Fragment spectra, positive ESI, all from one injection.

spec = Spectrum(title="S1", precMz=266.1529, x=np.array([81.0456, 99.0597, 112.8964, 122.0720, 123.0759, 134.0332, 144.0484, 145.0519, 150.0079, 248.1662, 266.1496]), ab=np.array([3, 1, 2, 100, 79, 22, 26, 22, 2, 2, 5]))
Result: Ion formula C13H25KNO2+; adduct and structure open. Another ion of the same compound would help confirm this. RT 64 s. Collision energy 25.

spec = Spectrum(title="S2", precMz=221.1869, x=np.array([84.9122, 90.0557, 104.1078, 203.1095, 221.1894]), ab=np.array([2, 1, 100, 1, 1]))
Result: Best ion formula, uncertain: C10H25N2O3+. Class: Carboxylic acids and derivatives. Estimated probability 0.84. RT 62 s. Collision energy 25.
Assigned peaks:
- 221.1894 C10H25N2O3+ precursor
- 104.1078 C5H14NO+

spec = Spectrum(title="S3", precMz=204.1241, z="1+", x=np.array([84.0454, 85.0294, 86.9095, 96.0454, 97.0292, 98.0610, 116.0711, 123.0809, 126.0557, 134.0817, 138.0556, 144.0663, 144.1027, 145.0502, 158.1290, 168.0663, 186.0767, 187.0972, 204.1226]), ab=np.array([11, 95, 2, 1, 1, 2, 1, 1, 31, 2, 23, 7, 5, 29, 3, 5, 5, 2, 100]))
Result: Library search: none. No formula scored well. Precursor loses C3H9N to 145.0502. Fragments with one fitting formula: 144.0663 C6H10NO3+, 85.0294 C4H5O2+, 84.0454 C4H6NO+. RT 58 s. Collision energy 25.

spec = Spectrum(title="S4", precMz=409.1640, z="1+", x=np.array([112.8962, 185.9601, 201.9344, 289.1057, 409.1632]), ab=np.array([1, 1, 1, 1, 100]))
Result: Best ion formula, uncertain: C22H26NaO6+. RT 65 s. Collision energy 25.

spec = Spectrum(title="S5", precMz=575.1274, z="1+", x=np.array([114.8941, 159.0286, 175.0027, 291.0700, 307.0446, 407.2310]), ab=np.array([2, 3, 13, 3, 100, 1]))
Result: Best ion formula, uncertain: C20H24KN8O10+. Another ion of the same compound would help confirm this. Estimated probability 0.85. RT 57 s. Collision energy 25.

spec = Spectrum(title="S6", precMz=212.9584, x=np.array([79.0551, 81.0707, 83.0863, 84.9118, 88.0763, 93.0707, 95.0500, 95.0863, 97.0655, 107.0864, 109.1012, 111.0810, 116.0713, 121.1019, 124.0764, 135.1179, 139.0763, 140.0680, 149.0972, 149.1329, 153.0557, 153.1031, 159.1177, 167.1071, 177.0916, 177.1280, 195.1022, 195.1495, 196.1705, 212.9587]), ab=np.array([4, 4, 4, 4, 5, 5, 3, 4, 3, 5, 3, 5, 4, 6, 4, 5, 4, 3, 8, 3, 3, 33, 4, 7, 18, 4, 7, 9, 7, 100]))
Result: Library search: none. No formula scored well. RT 63 s. Collision energy 25.

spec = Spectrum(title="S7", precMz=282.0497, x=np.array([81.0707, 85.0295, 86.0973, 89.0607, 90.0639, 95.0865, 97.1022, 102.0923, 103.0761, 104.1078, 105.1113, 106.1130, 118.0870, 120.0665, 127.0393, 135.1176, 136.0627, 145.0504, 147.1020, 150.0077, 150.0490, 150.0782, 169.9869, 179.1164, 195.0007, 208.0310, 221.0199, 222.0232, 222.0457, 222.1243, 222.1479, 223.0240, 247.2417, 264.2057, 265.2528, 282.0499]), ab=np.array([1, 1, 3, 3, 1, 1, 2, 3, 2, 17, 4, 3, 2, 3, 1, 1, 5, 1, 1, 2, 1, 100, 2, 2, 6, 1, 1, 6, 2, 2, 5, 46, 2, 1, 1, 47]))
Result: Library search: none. No formula scored well. Fragments with one fitting formula: 136.0627 C5H6N5+. RT 60 s. Collision energy 25.

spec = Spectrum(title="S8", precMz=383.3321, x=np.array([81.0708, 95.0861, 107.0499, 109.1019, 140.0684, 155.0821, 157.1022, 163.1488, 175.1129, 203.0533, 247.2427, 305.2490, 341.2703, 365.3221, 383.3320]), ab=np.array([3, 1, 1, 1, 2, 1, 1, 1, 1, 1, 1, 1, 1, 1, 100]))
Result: Likely formula C27H42O ([M+H]+, ion C27H43O+). Class: Steroids and steroid derivatives. Estimated probability 0.79. The spectrum may be mixed. RT 61 s. Collision energy 25.
Candidates, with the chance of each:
- 3,5-cholestadien-7-one, CC(C)CCCC(C)C1CCC2C3C(=O)C=C4C=CCCC4(C)C3CCC12C as [M+H]+: 0.51
- CC(C)CCCC(C)C1CCC2C3=CC=C4CC(=O)CCC4(C)C3CCC21C as [M+H]+: 0.13
- 7-Oxocholesterol, CC(C)CCCC(C)C1CCC2C3C(=O)C=C4CC(O)CCC4(C)C3CCC12C as [M+H-H2O]+: 0.04
- CC(C)CCCC(C)C1CCC2C3C(C=O)=C4C=CCCC4(C)C3CCC12C as [M+H]+: 0.04
- not listed: 0.28
Assigned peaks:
- 383.3320 C27H43O+ precursor
- 365.3221 C27H41+
- 175.1129 C12H15O+
- 163.1488 C12H19+
- 157.1022 C12H13+
- 109.1019 C8H13+
- 107.0499 C7H7O+
- 95.0861 C7H11+
- 81.0708 C6H9+

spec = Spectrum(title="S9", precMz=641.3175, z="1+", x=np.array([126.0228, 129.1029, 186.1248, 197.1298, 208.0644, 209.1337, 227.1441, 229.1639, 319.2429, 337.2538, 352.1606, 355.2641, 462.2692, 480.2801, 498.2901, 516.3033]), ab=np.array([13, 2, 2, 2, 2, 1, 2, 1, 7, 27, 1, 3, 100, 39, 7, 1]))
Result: Best ion formula, uncertain: C28H53N2O10S2+. Estimated probability 0.57. RT 58 s. Collision energy 25.
Candidates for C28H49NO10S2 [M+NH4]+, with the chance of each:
- CC(CCC(=O)NCCS(=O)(=O)O)C1CCC2C3C(O)CC4CC(OS(=O)(=O)CCO)CCC4(C)C3CC(O)C12C (in silico): 0.15
- not listed: 0.85
Assigned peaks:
- 480.2801 C26H42NO5S+
- 337.2538 C16H37N2O3S+
- 319.2429 C16H35N2O2S+
- 126.0228 C2H8NO3S+

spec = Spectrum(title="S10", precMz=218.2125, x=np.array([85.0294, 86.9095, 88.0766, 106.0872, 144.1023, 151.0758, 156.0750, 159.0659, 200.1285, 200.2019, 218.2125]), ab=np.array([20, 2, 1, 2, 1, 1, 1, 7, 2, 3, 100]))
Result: Ion formula C12H28NO2+; adduct and structure open. RT 65 s. Collision energy 25.

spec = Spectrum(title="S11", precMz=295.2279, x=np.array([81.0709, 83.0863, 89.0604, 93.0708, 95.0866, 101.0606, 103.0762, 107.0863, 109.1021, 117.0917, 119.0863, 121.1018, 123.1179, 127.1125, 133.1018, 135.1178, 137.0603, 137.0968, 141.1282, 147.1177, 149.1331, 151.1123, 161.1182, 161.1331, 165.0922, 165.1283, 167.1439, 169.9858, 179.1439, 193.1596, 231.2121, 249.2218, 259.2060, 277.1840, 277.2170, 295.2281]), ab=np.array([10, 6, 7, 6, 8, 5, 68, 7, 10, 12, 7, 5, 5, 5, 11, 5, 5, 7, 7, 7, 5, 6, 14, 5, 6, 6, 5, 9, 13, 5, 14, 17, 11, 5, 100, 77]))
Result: Ion formula C18H31O3+; adduct and structure open. Estimated probability 1.00. RT 62 s. Collision energy 25.
Assigned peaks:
- 295.2281 C18H31O3+ precursor
- 231.2121 C17H27+
- 193.1596 C13H21O+
- 179.1439 C12H19O+
- 167.1439 C11H19O+
- 165.1283 C11H17O+
- 165.0922 C10H13O2+
- 161.1331 C12H17+
- 161.1182 C8H17O3+
- 151.1123 C10H15O+
- 149.1331 C11H17+
- 147.1177 C11H15+
- 141.1282 C9H17O+
- 137.0968 C9H13O+
- 137.0603 C8H9O2+
- 135.1178 C10H15+
- 133.1018 C10H13+
- 127.1125 C8H15O+
- 123.1179 C9H15+
- 121.1018 C9H13+
- 119.0863 C9H11+
- 117.0917 C6H13O2+
- 109.1021 C8H13+
- 107.0863 C8H11+
- 103.0762 C5H11O2+
- 101.0606 C5H9O2+
- 95.0866 C7H11+
- 93.0708 C7H9+
- 83.0863 C6H11+
- 81.0709 C6H9+

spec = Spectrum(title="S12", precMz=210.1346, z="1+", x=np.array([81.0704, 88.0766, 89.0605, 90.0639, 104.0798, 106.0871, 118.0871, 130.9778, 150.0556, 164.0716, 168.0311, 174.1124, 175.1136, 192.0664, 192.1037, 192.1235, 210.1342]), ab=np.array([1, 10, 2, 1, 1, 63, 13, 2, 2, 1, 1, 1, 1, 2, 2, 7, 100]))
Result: [M+H]+ of C8H19NO5; best candidate, uncertain: bis-tris, OCCN(CCO)C(CO)(CO)CO. Class: Organonitrogen compounds. Estimated probability 0.64. RT 60 s. Collision energy 25.
Candidates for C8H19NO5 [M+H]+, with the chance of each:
- bis-tris, OCCN(CCO)C(CO)(CO)CO: 0.64
- OCCN(CCO)CC(O)C(O)CO (in silico): 0.03
- not listed: 0.33
Assigned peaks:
- 210.1342 C8H20NO5+ precursor
- 118.0871 C5H12NO2+
- 106.0871 C4H12NO2+
- 88.0766 C4H10NO+

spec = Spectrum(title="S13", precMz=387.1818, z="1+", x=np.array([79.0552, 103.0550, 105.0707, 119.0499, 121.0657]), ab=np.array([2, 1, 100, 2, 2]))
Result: Best ion formula, uncertain: C22H27O6+. Estimated probability 0.86. RT 65 s. Collision energy 25.
Assigned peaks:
- 105.0707 C8H9+

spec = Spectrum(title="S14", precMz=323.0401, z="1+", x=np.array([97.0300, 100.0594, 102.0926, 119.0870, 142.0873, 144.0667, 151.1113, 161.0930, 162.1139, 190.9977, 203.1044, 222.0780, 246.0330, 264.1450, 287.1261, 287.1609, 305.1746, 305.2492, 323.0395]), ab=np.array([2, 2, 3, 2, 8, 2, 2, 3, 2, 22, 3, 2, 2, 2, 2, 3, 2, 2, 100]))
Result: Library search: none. Formula candidates: C8H12N4O8P+ (score 0.25, explains 39%). Precursor loses C5H8O4 to 190.9977. Fragments with one fitting formula: 144.0667 C6H10NO3+, 119.0870 C9H11+, 102.0926 C5H12NO+. RT 58 s. Collision energy 25.

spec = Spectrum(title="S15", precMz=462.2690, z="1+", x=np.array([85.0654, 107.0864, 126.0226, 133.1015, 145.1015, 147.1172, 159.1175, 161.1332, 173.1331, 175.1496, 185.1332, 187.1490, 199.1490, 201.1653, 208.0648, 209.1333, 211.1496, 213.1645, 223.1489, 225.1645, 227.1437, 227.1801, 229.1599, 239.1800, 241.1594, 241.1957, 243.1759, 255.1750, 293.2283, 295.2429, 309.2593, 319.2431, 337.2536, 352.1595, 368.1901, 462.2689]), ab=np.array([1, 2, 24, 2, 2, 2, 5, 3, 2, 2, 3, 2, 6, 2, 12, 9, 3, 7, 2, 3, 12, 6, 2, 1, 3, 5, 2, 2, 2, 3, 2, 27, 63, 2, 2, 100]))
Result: Best ion formula, uncertain: C26H40NO4S+. Possibly formed in the source. RT 61 s. Collision energy 25.

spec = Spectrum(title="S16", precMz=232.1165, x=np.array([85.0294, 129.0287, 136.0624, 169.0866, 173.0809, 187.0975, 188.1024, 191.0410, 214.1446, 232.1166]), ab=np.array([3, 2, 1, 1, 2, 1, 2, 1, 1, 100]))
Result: Ion formula C8H19NNaO5+; adduct and structure open. Another ion of the same compound would help confirm this. RT 61 s. Collision energy 25.

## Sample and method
Sample origin: Mus musculus
Acquired on: Thermo Q Exactive Plus Orbitrap
Study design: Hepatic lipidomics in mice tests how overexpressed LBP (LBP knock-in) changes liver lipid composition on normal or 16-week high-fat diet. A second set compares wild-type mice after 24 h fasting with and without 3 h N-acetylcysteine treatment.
This injection: treatment: normal diet; method: positive mode, reversed phase C18; material: liver; genotype: wild type; time: 16 weeks
Data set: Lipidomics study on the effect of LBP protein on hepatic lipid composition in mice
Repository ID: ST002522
